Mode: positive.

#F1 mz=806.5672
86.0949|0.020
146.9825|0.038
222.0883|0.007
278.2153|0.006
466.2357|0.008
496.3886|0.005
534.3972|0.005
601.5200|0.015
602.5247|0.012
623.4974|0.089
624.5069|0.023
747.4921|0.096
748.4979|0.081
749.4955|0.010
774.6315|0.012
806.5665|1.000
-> Tentative composition C44H82NNaO8P+. RT 1450 s.

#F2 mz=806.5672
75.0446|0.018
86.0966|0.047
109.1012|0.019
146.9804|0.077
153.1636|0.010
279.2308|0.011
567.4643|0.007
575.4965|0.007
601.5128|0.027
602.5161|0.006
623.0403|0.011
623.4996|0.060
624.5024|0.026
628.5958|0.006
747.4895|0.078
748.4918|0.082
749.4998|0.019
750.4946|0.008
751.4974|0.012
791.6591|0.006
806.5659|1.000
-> Tentative composition C44H82NNaO8P+. RT 1454 s.

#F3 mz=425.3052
55.0541|0.295 [C4H7+]
57.0701|1.000 [C4H9+]
69.0706|0.517 [C5H9+]
70.0734|0.336
81.0685|0.560
93.0703|0.621 [C7H9+]
105.0682|0.160
107.0846|0.505 [C8H11+]
119.0855|0.462 [C9H11+]
121.1000|0.223
125.0952|0.218 [C8H13O+]
131.0856|0.426 [C10H11+]
141.0697|0.256 [C11H9+]
143.0867|0.216
145.0975|0.099
147.1159|0.145 [C11H15+]
152.0757|0.239
159.1167|0.318 [C12H15+]
171.1170|0.344 [C13H15+]
173.0976|0.289
194.1069|0.292
196.0833|0.151
199.1457|0.176
210.1356|0.178
211.1104|0.329
226.1625|0.193
227.1610|0.148
237.1258|0.170
-> Tentative composition C28H41O3+. RT 1455 s.

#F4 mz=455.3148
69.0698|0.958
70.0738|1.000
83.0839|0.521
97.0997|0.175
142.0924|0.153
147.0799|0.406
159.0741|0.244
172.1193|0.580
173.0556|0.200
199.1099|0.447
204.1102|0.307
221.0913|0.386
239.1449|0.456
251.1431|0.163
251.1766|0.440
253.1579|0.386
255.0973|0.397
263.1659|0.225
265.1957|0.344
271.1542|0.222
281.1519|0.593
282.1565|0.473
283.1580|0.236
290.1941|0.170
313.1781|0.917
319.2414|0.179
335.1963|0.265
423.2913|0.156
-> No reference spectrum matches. No confident formula. Fragments with one fitting formula: 173.0556 C6H9N2O4+, 172.1193 C6H14N5O+, 69.0698 C5H9+. RT 1453 s.

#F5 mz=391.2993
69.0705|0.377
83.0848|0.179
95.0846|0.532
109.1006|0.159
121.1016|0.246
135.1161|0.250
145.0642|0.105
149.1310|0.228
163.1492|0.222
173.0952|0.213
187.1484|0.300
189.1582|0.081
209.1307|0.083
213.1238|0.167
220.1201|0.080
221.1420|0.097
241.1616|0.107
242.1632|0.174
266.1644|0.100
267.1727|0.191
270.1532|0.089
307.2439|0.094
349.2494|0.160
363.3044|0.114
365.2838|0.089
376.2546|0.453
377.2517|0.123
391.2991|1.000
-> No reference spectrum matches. No confident formula. Losses from the precursor: CO to 363.3044. Fragments with one fitting formula: 121.1016 C9H13+. RT 1447 s.

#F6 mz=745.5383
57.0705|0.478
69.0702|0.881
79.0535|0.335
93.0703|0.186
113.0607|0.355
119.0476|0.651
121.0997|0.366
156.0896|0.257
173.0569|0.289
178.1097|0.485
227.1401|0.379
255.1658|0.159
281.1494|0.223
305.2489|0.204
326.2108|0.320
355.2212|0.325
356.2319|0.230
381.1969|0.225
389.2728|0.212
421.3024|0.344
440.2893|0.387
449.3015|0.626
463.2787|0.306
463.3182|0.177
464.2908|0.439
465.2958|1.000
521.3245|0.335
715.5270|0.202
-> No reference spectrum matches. No confident formula. Losses from the precursor: CH2O to 715.5270. Fragments with one fitting formula: 93.0703 C7H9+, 69.0702 C5H9+. RT 1453 s.

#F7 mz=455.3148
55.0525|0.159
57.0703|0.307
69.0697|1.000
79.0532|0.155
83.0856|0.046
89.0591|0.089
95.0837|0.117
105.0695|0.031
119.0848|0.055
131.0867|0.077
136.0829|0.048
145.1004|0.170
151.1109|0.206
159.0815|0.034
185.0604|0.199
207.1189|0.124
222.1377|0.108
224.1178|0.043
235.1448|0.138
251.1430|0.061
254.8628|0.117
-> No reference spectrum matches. No confident formula. Fragments with one fitting formula: 69.0697 C5H9+, 57.0703 C4H9+. RT 1453 s.

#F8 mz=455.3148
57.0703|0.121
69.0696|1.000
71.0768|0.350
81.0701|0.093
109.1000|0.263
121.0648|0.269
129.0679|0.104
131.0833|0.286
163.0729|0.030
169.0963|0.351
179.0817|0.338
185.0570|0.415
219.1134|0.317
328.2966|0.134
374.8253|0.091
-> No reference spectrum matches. No confident formula. Fragments with one fitting formula: 121.0648 C8H9O+, 81.0701 C6H9+, 69.0696 C5H9+, 57.0703 C4H9+. RT 1453 s.

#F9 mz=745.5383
57.0685|0.105
70.0740|0.123
79.0546|0.125 [C6H7+]
145.0616|0.129 [C8H10NaO+]
145.1032|0.056
147.0666|0.057
162.1340|0.060
322.2682|0.077
355.2231|0.836 [C21H32NaO3+]
356.2290|0.189
381.3144|0.056 [C27H41O+]
413.3006|0.065
419.3279|0.076 [C28H44NaO+]
427.3196|0.108
437.3023|0.078 [C27H42NaO3+]
449.3041|0.169
463.2805|1.000 [C28H40NaO4+]
464.2846|0.719
465.2882|0.316
521.3203|0.182
535.3367|0.073
645.4476|0.124 [C40H62NaO5+]
646.4526|0.117
687.4976|0.085
689.5007|0.055
729.5392|0.193
729.5707|0.086
730.5482|0.076
-> Tentative composition C46H74NaO6+. RT 1453 s.

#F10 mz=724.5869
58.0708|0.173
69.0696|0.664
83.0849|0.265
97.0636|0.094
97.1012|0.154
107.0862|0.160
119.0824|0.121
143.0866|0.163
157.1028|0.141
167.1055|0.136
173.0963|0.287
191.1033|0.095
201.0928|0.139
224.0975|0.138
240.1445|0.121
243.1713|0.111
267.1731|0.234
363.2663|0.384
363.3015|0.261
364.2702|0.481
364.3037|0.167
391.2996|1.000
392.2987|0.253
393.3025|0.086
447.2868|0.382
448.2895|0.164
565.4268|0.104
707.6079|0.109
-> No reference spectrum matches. No confident formula. Fragments with one fitting formula: 97.1012 C7H13+, 69.0696 C5H9+. RT 1451 s.

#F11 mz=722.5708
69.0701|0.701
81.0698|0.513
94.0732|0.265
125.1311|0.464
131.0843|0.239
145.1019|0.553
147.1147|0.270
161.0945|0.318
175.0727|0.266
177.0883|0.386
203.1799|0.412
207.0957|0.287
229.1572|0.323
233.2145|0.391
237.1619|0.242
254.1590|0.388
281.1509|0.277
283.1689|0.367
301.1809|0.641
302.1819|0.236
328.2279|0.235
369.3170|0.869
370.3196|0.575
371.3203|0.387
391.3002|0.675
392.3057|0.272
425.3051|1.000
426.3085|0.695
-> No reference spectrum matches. No confident formula. Fragments with one fitting formula: 81.0698 C6H9+, 69.0701 C5H9+. RT 1454 s.

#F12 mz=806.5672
57.0705|0.012 [C4H9+]
79.0546|0.018 [C6H7+]
81.0697|0.027 [C6H9+]
86.0956|0.051 [C5H12N+]
146.9806|0.115
198.0983|0.008
206.0565|0.010
235.2033|0.021 [C14H28NaO+]
249.1842|0.009 [C16H25O2+]
601.5209|0.031
602.5178|0.010
623.5025|0.100
624.5057|0.028
625.5130|0.013
628.6038|0.007
637.5486|0.006
747.4249|0.007
747.4924|0.207 [C41H73NaO8P+ (C3H9N lost)]
748.4955|0.052
749.1465|0.009
749.4991|0.038
789.6094|0.010
806.5673|1.000 [precursor]
-> Tentative composition C44H82NNaO8P+. Likely class: Glycerophospholipids. RT 1452 s.

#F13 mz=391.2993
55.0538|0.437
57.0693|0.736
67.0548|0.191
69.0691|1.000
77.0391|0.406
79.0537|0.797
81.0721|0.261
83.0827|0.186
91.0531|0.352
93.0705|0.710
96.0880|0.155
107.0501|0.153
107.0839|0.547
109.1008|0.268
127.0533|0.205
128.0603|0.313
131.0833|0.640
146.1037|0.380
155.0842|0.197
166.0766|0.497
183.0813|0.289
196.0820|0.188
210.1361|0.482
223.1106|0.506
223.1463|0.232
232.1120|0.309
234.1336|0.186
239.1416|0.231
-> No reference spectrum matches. No confident formula. Fragments with one fitting formula: 109.1008 C8H13+, 79.0537 C6H7+, 77.0391 C6H5+, 67.0548 C5H7+, 55.0538 C4H7+. RT 1447 s.

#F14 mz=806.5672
67.0539|0.058 [C5H7+]
69.0704|0.035
71.0725|0.032
81.0707|0.045 [C6H9+]
82.0725|0.036
86.0962|0.536 [C5H12N+]
87.1003|0.079
95.0849|0.080 [C7H11+]
99.0793|0.036
146.9812|1.000 [C2H5NaO4P+]
147.9834|0.048
154.1296|0.038
176.1485|0.031
262.2534|0.034
465.2363|0.056 [C23H39NaO6P+]
466.2392|0.043
601.5193|0.197 [C39H69O4+]
602.5204|0.128
623.5009|0.535
624.5054|0.377
625.5059|0.062
747.4915|0.108 [C41H73NaO8P+ (C3H9N lost)]
748.4939|0.044
806.5663|0.071 [precursor]
-> Ion C44H82NNaO8P+, likely [M+Na]+ of C44H82NO8P; structure open. Likely class: Glycerophospholipids. RT 1452 s.

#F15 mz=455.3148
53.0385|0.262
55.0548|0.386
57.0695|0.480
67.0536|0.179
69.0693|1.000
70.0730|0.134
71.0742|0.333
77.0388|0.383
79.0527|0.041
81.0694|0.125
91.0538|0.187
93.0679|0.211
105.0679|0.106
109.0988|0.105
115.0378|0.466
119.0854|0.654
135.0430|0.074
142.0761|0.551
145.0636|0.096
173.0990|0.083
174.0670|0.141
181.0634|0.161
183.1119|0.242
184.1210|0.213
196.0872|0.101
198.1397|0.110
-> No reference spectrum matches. No confident formula. Fragments with one fitting formula: 119.0854 C9H11+, 91.0538 C7H7+, 81.0694 C6H9+, 77.0388 C6H5+, 57.0695 C4H9+, 55.0548 C4H7+, 53.0385 C4H5+. RT 1450 s.

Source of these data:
Source: Tolypocladium inflatum
Instrument: 6545 Q-TOF LC/MS
Preparation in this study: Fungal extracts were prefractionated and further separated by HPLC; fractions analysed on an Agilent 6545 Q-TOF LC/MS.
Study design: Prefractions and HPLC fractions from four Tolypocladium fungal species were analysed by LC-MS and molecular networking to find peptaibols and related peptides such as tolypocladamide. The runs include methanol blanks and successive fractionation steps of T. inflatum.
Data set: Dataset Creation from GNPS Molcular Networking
